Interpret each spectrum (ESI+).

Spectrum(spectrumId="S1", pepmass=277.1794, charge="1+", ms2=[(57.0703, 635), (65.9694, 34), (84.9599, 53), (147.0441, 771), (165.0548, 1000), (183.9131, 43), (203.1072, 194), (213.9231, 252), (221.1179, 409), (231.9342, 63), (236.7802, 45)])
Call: Tentatively 3,5-Di-tert-butyl-4-hydroxycinnamic acid, (E)-, CC(C)(C)c1cc(C=CC(=O)O)cc(C(C)(C)C)c1O (C17H24O3, [M+H]+). It comes off at 5.9 min.
Fragment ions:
57.0703 C4H9+
147.0441 C9H7O2+
165.0548 C9H9O3+
203.1072 C13H15O2+
221.1179 C13H17O3+
Candidates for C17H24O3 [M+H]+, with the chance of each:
3,5-Di-tert-butyl-4-hydroxycinnamic acid, (E)-, CC(C)(C)c1cc(C=CC(=O)O)cc(C(C)(C)C)c1O: 0.53
6,8-ditert-butyl-2-hydroxy-2,3-dihydrochromen-4-one, CC(C)(C)c1cc2c(c(C(C)(C)C)c1)OC(O)CC2=O: 0.04
none of these: 0.43

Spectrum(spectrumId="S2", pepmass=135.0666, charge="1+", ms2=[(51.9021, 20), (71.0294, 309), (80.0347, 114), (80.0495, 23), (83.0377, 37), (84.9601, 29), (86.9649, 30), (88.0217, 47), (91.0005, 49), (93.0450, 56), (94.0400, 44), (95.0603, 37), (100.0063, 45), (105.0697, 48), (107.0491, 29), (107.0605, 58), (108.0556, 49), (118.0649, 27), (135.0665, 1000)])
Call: Tentative composition C6H7N4+. It comes off at 6.0 min.

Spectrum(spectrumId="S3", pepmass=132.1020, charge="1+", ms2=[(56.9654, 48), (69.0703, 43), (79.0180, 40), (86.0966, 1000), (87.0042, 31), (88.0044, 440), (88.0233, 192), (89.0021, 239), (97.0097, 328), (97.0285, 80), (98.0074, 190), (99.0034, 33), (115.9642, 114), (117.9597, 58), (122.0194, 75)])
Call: Likely formula C6H13NO2 ([M+H]+, ion C6H14NO2+). Some main peaks are unassigned, so the spectrum may be mixed. It comes off at 6.0 min.

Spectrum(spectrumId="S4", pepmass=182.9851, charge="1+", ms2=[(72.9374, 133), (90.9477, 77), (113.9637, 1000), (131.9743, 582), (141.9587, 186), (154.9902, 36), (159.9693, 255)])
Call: Likely inorganic or metal-containing ion. It comes off at 6.0 min.

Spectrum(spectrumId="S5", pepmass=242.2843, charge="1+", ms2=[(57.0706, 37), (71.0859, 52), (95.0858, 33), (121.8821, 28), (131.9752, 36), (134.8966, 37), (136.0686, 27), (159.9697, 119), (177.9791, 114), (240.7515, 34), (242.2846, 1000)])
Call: Ion formula C16H36N+; adduct and structure open. It comes off at 6.1 min.

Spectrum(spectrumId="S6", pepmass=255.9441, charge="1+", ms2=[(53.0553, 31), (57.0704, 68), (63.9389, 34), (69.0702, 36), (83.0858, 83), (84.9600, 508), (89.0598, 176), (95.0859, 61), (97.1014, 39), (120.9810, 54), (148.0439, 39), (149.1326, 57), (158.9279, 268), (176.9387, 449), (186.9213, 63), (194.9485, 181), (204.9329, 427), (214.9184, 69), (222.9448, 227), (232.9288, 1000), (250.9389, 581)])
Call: Likely inorganic or metal-containing ion. It comes off at 6.1 min.

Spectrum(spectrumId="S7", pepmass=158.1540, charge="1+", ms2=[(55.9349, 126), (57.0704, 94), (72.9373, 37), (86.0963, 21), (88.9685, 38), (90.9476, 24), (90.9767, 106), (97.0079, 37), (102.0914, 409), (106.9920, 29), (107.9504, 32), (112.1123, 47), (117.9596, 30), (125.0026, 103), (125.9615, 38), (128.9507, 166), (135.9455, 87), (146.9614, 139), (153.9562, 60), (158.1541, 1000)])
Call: Likely formula C9H19NO ([M+H]+, ion C9H20NO+). It comes off at 5.9 min.

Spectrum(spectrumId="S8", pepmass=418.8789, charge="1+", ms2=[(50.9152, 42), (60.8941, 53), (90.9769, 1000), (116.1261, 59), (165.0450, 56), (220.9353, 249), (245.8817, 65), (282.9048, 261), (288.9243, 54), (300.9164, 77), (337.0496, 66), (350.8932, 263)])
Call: Likely inorganic or metal-containing ion. It comes off at 6.1 min.

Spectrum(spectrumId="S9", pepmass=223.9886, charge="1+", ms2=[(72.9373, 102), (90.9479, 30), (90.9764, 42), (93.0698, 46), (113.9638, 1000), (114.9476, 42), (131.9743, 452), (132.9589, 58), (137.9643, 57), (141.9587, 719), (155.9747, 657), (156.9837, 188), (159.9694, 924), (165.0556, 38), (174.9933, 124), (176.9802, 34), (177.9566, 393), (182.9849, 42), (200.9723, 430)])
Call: Likely inorganic or metal-containing ion. It comes off at 6.0 min.

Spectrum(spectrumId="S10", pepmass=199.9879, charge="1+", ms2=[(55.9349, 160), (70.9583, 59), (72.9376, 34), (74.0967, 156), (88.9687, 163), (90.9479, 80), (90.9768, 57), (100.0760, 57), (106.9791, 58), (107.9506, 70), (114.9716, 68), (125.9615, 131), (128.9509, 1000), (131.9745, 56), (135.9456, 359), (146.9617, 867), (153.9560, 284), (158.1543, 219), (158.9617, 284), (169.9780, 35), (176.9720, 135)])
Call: Likely inorganic or metal-containing ion. It comes off at 6.2 min.

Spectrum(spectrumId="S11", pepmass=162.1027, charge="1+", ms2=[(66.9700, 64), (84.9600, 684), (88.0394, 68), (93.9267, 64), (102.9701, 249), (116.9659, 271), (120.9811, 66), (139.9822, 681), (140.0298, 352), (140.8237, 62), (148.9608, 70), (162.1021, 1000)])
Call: Likely inorganic or metal-containing ion. A better scan would help confirm this. It comes off at 6.0 min.

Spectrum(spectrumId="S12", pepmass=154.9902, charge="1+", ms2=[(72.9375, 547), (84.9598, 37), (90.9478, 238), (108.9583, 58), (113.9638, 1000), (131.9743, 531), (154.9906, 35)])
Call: Likely inorganic or metal-containing ion. It comes off at 5.9 min.

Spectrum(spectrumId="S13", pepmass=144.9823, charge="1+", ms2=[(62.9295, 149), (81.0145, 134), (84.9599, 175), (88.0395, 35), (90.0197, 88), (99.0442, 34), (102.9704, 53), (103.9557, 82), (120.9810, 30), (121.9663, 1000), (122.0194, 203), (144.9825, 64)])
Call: Likely inorganic or metal-containing ion. It comes off at 6.3 min.

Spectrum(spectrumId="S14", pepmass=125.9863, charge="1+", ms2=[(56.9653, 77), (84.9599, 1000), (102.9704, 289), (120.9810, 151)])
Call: Likely calcium adduct ion: CaC3H4NO2+. It comes off at 6.1 min.

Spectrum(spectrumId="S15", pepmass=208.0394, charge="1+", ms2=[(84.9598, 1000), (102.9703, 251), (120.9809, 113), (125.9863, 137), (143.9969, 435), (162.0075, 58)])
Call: Likely calcium adduct ion: CaC7H10N3O2+. It comes off at 5.9 min.

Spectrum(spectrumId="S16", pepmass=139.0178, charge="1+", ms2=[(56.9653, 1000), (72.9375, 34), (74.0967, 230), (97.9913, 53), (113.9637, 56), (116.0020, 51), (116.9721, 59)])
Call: Likely inorganic or metal-containing ion. It comes off at 5.9 min.

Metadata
Sample metadata: a blank or control run
